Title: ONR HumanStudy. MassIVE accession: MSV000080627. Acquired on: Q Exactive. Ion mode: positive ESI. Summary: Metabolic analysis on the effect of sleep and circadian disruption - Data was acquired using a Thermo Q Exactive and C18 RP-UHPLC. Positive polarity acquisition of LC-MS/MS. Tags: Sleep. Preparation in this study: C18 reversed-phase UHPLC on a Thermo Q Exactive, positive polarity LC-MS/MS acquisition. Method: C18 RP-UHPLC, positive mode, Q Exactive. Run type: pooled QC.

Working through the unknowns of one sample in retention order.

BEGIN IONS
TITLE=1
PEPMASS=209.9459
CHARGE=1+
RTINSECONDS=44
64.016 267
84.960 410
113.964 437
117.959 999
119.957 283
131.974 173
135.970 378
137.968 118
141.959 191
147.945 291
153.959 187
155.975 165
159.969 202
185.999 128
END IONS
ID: Likely inorganic or metal-containing ion.

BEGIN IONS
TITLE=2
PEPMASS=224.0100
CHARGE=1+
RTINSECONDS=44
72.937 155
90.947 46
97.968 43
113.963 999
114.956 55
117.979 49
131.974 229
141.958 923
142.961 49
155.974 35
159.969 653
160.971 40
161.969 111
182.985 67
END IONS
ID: Likely inorganic or metal-containing ion.

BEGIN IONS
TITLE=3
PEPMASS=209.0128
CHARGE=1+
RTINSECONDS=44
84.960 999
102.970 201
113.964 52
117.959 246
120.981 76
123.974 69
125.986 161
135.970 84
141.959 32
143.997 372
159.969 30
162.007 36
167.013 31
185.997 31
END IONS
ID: Likely inorganic or metal-containing ion.

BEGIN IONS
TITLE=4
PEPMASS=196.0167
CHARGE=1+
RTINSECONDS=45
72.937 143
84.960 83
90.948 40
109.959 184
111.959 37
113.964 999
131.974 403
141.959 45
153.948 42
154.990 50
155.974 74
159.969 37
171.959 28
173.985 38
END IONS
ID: Likely inorganic or metal-containing ion.

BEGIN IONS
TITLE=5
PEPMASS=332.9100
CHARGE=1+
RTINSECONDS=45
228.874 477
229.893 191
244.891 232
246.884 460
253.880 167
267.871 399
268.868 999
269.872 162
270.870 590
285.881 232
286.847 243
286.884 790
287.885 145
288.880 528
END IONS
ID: Likely inorganic or metal-containing ion.

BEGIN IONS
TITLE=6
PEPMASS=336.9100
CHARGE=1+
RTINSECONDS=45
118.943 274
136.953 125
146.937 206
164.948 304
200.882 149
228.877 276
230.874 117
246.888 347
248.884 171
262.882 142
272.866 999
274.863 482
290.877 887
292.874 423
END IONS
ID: Likely inorganic or metal-containing ion.

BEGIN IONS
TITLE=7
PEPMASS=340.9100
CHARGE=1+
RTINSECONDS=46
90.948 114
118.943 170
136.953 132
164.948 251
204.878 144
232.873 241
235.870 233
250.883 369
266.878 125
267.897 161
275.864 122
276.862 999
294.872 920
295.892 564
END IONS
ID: Likely inorganic or metal-containing ion.

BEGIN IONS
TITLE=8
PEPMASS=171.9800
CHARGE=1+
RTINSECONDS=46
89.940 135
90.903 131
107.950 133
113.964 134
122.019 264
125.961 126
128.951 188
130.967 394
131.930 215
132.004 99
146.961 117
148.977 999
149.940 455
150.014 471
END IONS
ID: Likely inorganic or metal-containing ion.

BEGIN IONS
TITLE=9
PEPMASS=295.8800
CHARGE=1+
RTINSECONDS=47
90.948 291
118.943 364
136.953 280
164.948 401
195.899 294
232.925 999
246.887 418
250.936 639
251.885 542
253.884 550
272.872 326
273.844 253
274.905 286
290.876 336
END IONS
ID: Likely inorganic or metal-containing ion.

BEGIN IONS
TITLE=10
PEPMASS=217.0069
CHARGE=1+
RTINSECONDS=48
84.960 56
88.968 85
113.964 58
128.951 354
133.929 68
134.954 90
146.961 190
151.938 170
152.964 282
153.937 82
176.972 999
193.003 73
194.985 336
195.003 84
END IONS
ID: Likely inorganic or metal-containing ion.

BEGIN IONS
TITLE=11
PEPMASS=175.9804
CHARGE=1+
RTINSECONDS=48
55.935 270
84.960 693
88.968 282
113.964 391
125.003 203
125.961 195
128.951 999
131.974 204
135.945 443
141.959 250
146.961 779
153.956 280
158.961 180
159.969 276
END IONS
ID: Likely inorganic or metal-containing ion.

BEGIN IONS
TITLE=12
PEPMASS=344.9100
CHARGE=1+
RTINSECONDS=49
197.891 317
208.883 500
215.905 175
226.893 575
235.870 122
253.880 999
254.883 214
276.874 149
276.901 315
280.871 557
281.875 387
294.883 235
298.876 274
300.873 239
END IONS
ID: Likely inorganic or metal-containing ion.

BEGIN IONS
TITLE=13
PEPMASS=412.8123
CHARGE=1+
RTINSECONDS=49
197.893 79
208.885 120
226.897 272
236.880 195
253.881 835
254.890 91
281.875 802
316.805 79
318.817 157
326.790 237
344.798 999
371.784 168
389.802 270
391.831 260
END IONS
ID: Likely inorganic or metal-containing ion.

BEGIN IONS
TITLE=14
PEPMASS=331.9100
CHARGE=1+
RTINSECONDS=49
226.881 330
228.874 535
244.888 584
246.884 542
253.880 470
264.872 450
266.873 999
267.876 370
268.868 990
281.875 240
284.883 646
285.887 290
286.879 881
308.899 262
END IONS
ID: Likely inorganic or metal-containing ion.

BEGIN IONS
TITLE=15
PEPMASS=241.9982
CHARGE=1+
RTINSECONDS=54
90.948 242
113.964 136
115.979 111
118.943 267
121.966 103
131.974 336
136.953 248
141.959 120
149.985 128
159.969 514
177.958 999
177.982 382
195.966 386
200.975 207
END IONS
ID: Likely inorganic or metal-containing ion.

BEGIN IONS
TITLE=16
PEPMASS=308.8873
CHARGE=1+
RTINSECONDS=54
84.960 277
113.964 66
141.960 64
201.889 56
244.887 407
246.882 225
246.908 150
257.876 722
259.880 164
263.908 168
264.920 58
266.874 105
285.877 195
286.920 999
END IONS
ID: Likely iron adduct ion: FeC5H3NO9S+.

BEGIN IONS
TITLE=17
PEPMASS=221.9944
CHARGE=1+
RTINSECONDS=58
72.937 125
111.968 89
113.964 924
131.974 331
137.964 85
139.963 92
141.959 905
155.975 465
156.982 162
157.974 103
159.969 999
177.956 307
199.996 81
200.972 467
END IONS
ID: Likely inorganic or metal-containing ion.

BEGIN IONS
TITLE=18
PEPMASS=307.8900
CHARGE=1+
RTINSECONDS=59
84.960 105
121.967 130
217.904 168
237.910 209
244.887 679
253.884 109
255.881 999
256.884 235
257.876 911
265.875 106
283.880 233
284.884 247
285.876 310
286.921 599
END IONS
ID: Likely inorganic or metal-containing ion.

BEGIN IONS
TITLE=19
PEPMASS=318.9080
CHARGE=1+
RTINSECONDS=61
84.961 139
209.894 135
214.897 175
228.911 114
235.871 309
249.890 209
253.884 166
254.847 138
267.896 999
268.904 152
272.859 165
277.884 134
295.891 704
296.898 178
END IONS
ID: Likely inorganic or metal-containing ion.

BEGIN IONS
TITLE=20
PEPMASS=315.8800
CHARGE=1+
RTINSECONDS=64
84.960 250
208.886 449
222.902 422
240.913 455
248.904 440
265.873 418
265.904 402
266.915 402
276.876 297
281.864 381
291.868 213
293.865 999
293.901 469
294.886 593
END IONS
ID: Likely inorganic or metal-containing ion.

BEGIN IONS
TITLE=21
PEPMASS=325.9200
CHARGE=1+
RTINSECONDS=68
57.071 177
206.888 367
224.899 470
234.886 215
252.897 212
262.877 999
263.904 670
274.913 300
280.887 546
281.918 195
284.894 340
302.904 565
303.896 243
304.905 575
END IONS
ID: Likely inorganic or metal-containing ion.

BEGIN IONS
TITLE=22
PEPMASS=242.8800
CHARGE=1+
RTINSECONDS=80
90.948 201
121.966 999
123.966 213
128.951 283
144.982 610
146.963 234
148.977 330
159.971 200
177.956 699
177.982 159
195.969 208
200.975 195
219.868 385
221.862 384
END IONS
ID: Likely inorganic or metal-containing ion.

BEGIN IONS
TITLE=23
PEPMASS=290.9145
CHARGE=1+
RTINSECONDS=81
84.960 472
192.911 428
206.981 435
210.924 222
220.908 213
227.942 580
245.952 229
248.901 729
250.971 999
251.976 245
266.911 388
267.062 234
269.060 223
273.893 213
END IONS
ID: Likely inorganic or metal-containing ion.

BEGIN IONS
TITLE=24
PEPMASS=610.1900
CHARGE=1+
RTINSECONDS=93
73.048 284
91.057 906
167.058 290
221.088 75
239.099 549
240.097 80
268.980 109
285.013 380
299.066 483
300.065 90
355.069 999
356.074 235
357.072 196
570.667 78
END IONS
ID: Likely siloxane background ion.

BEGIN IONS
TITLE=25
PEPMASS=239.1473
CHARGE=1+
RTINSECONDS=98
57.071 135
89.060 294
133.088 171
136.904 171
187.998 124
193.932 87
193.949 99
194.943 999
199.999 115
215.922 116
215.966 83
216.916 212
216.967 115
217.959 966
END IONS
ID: Formula: undetermined. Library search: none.

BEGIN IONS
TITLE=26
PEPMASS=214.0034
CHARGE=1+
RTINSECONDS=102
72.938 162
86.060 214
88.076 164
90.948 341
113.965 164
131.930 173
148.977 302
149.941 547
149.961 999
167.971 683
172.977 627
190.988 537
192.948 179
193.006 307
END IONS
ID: Likely inorganic or metal-containing ion.

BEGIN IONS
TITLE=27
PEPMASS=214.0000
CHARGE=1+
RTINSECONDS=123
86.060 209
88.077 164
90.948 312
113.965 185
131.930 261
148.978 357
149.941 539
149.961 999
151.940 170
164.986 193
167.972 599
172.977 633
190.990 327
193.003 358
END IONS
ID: Likely inorganic or metal-containing ion.

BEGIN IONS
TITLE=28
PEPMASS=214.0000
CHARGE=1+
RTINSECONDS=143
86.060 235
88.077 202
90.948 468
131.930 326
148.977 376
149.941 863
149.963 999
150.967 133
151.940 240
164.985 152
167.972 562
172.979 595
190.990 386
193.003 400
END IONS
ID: Likely inorganic or metal-containing ion.

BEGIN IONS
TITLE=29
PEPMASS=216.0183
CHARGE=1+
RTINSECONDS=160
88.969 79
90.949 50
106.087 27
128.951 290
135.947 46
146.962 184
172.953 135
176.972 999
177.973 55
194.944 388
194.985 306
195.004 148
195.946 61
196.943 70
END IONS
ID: Likely inorganic or metal-containing ion.
